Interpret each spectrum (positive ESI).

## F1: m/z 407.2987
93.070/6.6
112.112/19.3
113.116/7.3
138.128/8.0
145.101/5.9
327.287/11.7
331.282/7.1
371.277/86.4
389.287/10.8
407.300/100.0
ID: Ion formula probably C24H40NO4+. The selected precursor is its M+1 isotope peak. tR 516 s.

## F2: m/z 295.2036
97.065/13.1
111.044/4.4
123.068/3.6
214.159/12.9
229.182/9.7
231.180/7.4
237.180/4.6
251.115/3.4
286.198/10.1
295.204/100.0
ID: Small ions: 111.044 C6H7O2+, 97.065 C6H9O+. tR 424 s.

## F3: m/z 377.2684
119.086/39.1 = C9H11+
121.101/38.9
131.086/44.5 = C10H11+
133.101/42.0
145.101/35.5
159.117/40.0 = C12H15+
201.164/53.1 = C15H21+
267.211/75.7 = C20H27+
285.221/100.0 = C20H29O+ loss of C3H8O3
377.269/81.4 = C23H37O4+ (precursor)
ID: Probably MG 20:5, C23H36O4, as [M+H]+. Estimated probability 0.81. tR 581 s.

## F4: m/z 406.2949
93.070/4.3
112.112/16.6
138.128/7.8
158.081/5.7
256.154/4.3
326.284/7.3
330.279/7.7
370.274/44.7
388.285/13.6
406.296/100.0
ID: C24H40NO4+; most likely C24H39NO4 as [M+H]+. No structure assigned. tR 514 s.

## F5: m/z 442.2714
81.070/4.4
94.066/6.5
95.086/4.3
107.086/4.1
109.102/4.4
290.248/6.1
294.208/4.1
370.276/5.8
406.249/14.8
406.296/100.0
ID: Neutral losses: HCl to 406.296. Small ions: 94.066 C6H8N+. tR 542 s.

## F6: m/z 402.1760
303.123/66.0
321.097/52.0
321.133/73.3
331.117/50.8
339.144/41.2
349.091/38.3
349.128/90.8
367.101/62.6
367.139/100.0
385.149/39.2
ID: C18H28NO9+; most likely C18H24O9 as [M+NH4]+. No structure assigned. tR 232 s.

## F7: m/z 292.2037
81.071/12.7 = C6H9+
95.086/19.0 = C7H11+
109.102/20.6 = C8H13+
123.117/17.8 = C9H15+
148.089/31.1
179.179/13.6 = C13H23+
196.206/58.3 = C13H26N+ loss of CH5O3P
232.183/100.0
238.216/21.6
274.193/60.7
ID: Ion formula probably C14H31NO3P+. The call may need more than this one scan. Estimated probability 0.70. tR 562 s.
Candidates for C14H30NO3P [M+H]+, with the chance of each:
- 0.06 N-[bis[(2-methylpropan-2-yl)oxy]phosphoryl]cyclohexanamine, CC(C)(C)OP(=O)(NC1CCCCC1)OC(C)(C)C
- 0.05 N-dibutoxyphosphorylcyclohexanamine, CCCCOP(=O)(NC1CCCCC1)OCCCC
- 0.89 not listed

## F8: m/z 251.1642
107.086/48.0 = C8H11+
135.081/61.5 = C9H11O+
145.101/44.2
149.096/41.7 = C10H13O+
177.091/46.4 = C11H13O2+ loss of C4H10O
191.107/49.0 = C12H15O2+ loss of C3H8O
205.122/57.8 = C13H17O2+ loss of C2H6O
233.117/45.4
233.154/97.5 = C15H21O2+ loss of H2O
251.164/100.0 = C15H23O3+ (precursor)
ID: C15H23O3+; most likely C15H22O3 as [M+H]+. No structure assigned. Estimated probability 0.84. tR 448 s.

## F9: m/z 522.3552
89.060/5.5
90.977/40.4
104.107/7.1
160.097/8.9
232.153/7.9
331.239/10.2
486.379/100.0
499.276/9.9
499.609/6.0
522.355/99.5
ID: Ion formula probably C26H53NO7P+. The call may need more than this one scan. tR 783 s.

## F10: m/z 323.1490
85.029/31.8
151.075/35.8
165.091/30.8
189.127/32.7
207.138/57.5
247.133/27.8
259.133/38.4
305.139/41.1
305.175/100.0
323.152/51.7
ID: Neutral losses: H2O to 305.139, CH2O2 + H2O to 259.133. Small ions: 85.029 C4H5O2+. tR 315 s.

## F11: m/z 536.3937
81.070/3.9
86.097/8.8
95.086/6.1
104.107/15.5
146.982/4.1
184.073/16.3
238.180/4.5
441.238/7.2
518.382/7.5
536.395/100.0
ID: Small ions: 104.107 C5H14NO+, 95.086 C7H11+, 86.097 C5H12N+, 81.070 C6H9+. Possible markers: 104.107 (choline). tR 638 s.

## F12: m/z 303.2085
75.000/16.4
81.071/9.7 = C6H9+
85.102/8.2 = C6H13+
95.086/16.6 = C7H11+
109.102/9.9 = C8H13+
121.101/5.0
123.117/4.5 = C9H15+
133.102/4.4
191.107/4.5
303.208/100.0 = C18H32KO+ (precursor)
ID: Ion formula probably C18H32KO+. This ion alone may not settle the call. Estimated probability 0.80. tR 630 s.

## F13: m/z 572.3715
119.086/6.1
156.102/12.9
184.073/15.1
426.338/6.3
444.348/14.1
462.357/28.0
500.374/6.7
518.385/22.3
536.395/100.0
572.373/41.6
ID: Small ions: 156.102 C8H14NO2+, 119.086 C9H11+. tR 540 s.

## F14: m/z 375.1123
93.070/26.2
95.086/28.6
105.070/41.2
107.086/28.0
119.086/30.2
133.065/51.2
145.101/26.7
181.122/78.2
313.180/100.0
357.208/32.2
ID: Small ions: 133.065 C9H9O+, 119.086 C9H11+, 107.086 C8H11+, 105.070 C8H9+, 95.086 C7H11+, 93.070 C7H9+. tR 567 s.

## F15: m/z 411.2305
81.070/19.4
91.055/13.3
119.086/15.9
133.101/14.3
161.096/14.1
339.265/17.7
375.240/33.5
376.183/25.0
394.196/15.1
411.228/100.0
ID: Small ions: 119.086 C9H11+, 91.055 C7H7+, 81.070 C6H9+. Possible markers: 91.055 (benzyl or tropylium). tR 427 s.

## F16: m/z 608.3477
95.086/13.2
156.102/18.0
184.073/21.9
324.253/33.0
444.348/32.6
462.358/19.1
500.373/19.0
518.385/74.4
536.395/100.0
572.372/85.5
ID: Neutral losses: HCl to 572.372. Small ions: 156.102 C8H14NO2+, 95.086 C7H11+. tR 574 s.

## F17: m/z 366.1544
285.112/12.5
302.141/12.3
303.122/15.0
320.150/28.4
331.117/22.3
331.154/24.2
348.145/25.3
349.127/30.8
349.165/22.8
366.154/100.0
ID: Neutral losses: H2O to 348.145, CH2O2 to 320.150. tR 293 s.

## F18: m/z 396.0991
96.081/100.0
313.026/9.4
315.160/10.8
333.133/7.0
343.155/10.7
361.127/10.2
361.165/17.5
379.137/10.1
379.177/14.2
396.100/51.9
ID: Tentative formulas, best first: C21H19NO5P+ (31% of fragment height). Small ions: 96.081 C6H10N+. tR 339 s.

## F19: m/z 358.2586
95.086/100.0 = C7H11+
149.096/78.9 = C10H13O+
163.112/32.1 = C11H15O+
173.096/29.2 = C12H13O+
177.128/24.5 = C12H17O+
191.107/56.9 = C12H15O2+
245.190/23.1 = C17H25O+
287.200/54.0
305.211/56.8
323.222/26.0 = C19H31O4+ loss of H2O + NH3
ID: C19H36NO5+; most likely C19H32O5 as [M+NH4]+. No structure assigned. Estimated probability 0.84. tR 449 s.

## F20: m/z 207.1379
85.029/53.8 = C4H5O2+
109.029/32.8 = C6H5O2+ loss of C7H14
119.086/19.5 = C9H11+ loss of C4H8O2
123.117/20.7 = C9H15+ loss of C4H4O2
147.081/15.6 = C10H11O+ loss of C3H8O
161.060/87.1
161.096/27.7 = C11H13O+ loss of C2H6O
189.055/100.0
189.127/18.2 = C13H17O+ loss of H2O
207.137/37.2 = C13H19O2+ (precursor)
ID: Composition C13H19O2+; not identified further. Estimated probability 0.99. tR 314 s.

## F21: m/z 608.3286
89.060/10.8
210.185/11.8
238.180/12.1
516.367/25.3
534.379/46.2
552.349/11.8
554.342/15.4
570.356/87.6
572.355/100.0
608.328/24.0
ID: Neutral losses: HCl to 572.355. Small ions: 89.060 C4H9O2+. tR 644 s.

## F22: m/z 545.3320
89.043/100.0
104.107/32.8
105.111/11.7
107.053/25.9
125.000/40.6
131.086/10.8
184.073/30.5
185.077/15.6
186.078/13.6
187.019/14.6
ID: Small ions: 131.086 C10H11+, 104.107 C5H14NO+. Possible markers: 104.107 (choline). tR 588 s.

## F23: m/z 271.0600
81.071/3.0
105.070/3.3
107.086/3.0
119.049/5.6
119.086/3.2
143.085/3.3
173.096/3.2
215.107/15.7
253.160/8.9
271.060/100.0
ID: Ion formula probably C15H11O5+. The call may need more than this one scan. tR 436 s.

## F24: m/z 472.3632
81.070/3.0 = C6H9+
83.086/2.5 = C6H11+
101.024/2.4 = C4H5O3+
103.039/8.5 = C4H7O3+
109.102/2.2 = C8H13+
123.117/3.7 = C9H15+
132.102/2.9 = C6H14NO2+
155.143/10.3 = C10H19O+
185.154/11.5 = C11H21O2+
472.363/100.0 = C26H50NO6+ (precursor)
ID: Ion formula probably C26H50NO6+. Estimated probability 0.87. tR 671 s.

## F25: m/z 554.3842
82.066/6.1 = C5H8N+
84.081/17.6 = C5H10N+
97.065/21.7 = C6H9O+
105.070/5.9 = C8H9+
176.143/19.9 = C12H18N+
196.133/8.5 = C11H18NO2+
424.287/4.9 = C27H38NO3+
442.295/5.5
536.373/28.3
554.384/100.0 = C34H52NO5+ (precursor)
ID: Composition C34H52NO5+; not identified further. Estimated probability 0.98. tR 642 s.

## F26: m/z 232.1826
79.055/4.4
81.070/69.4 = C6H9+
83.086/23.5 = C6H11+
95.086/100.0 = C7H11+
97.102/21.9 = C7H13+
109.102/58.0 = C8H13+
123.117/23.6 = C9H15+
137.133/5.7
232.183/39.1 = C13H27ClN+ (precursor)
ID: Ion formula probably C13H27ClN+. Estimated probability 0.51. tR 489 s.

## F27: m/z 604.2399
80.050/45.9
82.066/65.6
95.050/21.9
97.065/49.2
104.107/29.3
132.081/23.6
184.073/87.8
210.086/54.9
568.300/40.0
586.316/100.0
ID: Small ions: 132.081 C9H10N+, 104.107 C5H14NO+, 97.065 C6H9O+, 95.050 C6H7O+, 82.066 C5H8N+, 80.050 C5H6N+. Possible markers: 104.107 (choline). tR 610 s.

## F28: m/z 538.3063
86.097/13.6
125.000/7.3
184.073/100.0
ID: Tentative formulas, best first: C25H50NO7P2+ (85% of fragment height). Top candidate: [M+H]+ of C25H49NO7P2. Under C25H50NO7P2+: fragment formulas: 184.073 C5H15NO4P+, 125.000 C2H6O4P+, 86.097 C5H12N+. tR 625 s.

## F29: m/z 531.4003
81.070/8.1 = C6H9+
95.086/8.7 = C7H11+
109.101/7.9 = C8H13+
142.123/8.4 = C8H16NO+
385.322/7.7 = C25H41N2O+
403.332/14.5 = C25H43N2O2+
421.343/15.1 = C25H45N2O3+
439.353/6.4
513.389/14.2
531.401/100.0 = C28H55N2O7+ (precursor)
ID: Ion formula probably C28H55N2O7+. Estimated probability 0.80. tR 418 s.

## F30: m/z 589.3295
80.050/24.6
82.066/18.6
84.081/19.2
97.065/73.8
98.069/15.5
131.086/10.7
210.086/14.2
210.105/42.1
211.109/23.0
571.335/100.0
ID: Small ions: 131.086 C10H11+, 97.065 C6H9O+, 84.081 C5H10N+, 82.066 C5H8N+, 80.050 C5H6N+. Possible markers: 84.081 (lysine or pipecolate immonium). tR 647 s.

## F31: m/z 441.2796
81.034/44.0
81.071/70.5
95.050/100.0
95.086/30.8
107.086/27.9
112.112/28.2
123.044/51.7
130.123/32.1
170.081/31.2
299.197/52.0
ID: Small ions: 130.123 C7H16NO+, 123.044 C7H7O2+, 112.112 C7H14N+, 107.086 C8H11+, 95.086 C7H11+, 95.050 C6H7O+, 81.071 C6H9+, 81.034 C5H5O+. tR 539 s.

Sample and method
Source given for the study: environmental samples
Instrument: Q Exactive
Preparation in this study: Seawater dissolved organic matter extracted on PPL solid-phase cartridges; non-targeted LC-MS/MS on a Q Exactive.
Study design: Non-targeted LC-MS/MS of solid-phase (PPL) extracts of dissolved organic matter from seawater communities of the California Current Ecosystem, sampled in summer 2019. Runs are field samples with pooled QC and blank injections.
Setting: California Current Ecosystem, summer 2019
Extract: PPL solid-phase extraction
Material: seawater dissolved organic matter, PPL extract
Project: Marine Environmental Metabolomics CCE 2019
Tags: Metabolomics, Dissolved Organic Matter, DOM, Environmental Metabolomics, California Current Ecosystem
